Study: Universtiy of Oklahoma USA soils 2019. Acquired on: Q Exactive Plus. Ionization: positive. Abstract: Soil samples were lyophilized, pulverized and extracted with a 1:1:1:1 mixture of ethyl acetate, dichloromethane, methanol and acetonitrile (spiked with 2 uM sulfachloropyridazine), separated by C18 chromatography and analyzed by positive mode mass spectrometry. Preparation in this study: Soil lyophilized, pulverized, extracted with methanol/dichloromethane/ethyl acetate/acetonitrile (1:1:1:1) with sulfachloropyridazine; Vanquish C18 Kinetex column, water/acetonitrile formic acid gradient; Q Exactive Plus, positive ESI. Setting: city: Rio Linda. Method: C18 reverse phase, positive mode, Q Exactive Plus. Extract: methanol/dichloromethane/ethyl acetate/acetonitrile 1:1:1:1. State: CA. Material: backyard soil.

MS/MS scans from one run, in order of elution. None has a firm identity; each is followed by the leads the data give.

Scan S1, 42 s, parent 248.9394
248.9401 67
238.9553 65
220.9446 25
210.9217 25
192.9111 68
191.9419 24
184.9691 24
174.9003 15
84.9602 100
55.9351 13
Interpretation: Likely inorganic or metal-containing ion. Estimated probability 0.65.

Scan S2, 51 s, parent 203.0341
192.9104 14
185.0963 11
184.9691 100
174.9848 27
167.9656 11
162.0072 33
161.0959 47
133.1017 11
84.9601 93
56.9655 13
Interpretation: Likely inorganic or metal-containing ion. Estimated probability 0.80.

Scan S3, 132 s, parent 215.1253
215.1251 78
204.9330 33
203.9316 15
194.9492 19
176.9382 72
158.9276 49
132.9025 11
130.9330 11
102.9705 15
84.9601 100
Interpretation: Likely inorganic or metal-containing ion. Estimated probability 0.80.

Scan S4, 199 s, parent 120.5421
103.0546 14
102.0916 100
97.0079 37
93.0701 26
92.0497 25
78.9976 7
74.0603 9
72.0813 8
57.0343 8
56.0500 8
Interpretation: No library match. No formula scored well.

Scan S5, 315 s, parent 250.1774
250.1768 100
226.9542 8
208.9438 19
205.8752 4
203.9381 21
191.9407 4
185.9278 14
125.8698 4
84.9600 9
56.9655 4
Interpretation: Likely inorganic or metal-containing ion. Estimated probability 0.80.

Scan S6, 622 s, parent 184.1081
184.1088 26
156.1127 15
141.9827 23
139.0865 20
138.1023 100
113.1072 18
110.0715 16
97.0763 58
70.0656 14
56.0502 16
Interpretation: Ion C8H14N3O2+, likely [M+H]+ of C8H13N3O2; structure open. Likely class: Carboxylic acids and derivatives. Estimated probability 0.81.
Assigned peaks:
56.0502 = C3H6N+
70.0656 = C4H8N+
97.0763 = C5H9N2+
110.0715 = C5H8N3+
113.1072 = C6H13N2+
138.1023 = C7H12N3+
139.0865 = C7H11N2O+
156.1127 = C7H14N3O+
184.1088 = C8H14N3O2+ (precursor)
